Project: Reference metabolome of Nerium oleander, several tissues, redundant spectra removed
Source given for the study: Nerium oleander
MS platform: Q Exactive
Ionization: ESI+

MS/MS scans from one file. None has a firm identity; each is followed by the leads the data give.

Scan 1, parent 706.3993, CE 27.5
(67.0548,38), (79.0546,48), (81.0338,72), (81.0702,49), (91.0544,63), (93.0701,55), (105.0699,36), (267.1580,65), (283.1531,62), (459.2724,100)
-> C34H60NO14+; most likely C34H56O14 as [M+NH4]+. No structure assigned.
Annotated peaks: 67.0548: C5H7+ | 79.0546: C6H7+ | 81.0338: C5H5O+ | 81.0702: C6H9+ | 91.0544: C7H7+ | 93.0701: C7H9+ | 105.0699: C8H9+ | 267.1580: C15H23O4+ | 283.1531: C15H23O5+

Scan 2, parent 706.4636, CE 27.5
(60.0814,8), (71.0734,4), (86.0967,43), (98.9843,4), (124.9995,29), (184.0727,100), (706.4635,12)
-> Ion formula C36H69NO10P+; adduct and structure open. Class: Glycerophospholipids.
Annotated peaks: 60.0814: C3H10N+ | 86.0967: C5H12N+ | 98.9843: H4O4P+ | 124.9995: C2H6O4P+ | 184.0727: C5H15NO4P+ | 706.4635: C36H69NO10P+ (precursor)

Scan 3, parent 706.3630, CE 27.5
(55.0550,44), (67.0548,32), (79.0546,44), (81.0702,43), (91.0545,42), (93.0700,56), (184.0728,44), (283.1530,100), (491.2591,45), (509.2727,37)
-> Formula candidates: C43H49FN3O5+ (score 0.65, explains 86%). The first would be C43H48FN3O5 as [M+H]+. Assuming C43H49FN3O5+: fragment formulas: 283.1530 C15H23O5+, 184.0728 C4H11FN3O4+, 81.0702 C6H9+, 67.0548 C5H7+, 55.0550 C4H7+. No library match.

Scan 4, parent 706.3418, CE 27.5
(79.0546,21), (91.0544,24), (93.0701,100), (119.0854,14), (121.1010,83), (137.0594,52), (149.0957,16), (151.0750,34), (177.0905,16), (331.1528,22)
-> Best ion formula, uncertain: C36H52NO13+.
Annotated peaks: 79.0546: C6H7+ | 91.0544: C7H7+ | 93.0701: C7H9+ | 119.0854: C9H11+ | 121.1010: C9H13+ | 137.0594: C8H9O2+ | 149.0957: C10H13O+ | 151.0750: C9H11O2+ | 177.0905: C11H13O2+ | 331.1528: C19H23O5+

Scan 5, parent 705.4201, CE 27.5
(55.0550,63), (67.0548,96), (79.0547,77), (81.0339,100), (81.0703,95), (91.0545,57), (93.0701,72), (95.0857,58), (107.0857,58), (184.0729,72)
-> Fragments with one fitting formula: 107.0857 C8H11+, 95.0857 C7H11+, 93.0701 C7H9+, 91.0545 C7H7+, 81.0703 C6H9+, 81.0339 C5H5O+, 79.0547 C6H7+. Formula: undetermined. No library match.

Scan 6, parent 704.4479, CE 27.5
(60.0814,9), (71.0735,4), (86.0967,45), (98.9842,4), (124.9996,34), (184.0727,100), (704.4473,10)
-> A weak lead: PC 28:3;O2, C36H66NO10P, [M+H]+.
Annotated peaks: 60.0814: C3H10N+ | 86.0967: C5H12N+ | 98.9842: H4O4P+ | 124.9996: C2H6O4P+ | 184.0727: C5H15NO4P+ | 704.4473: C36H67NO10P+ (precursor)

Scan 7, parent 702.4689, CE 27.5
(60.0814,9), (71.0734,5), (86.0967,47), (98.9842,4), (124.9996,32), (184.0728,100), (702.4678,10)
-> Best ion formula, uncertain: C37H69NO9P+.
Annotated peaks: 60.0814: C3H10N+ | 86.0967: C5H12N+ | 98.9842: H4O4P+ | 124.9996: C2H6O4P+ | 184.0728: C5H15NO4P+ | 702.4678: C37H69NO9P+ (precursor)

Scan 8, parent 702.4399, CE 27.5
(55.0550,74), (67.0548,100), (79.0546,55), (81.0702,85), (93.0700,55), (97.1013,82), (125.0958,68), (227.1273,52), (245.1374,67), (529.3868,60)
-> Fragments with one fitting formula: 125.0958 C8H13O+, 97.1013 C7H13+, 93.0700 C7H9+, 81.0702 C6H9+, 79.0546 C6H7+. Formula: undetermined. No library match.
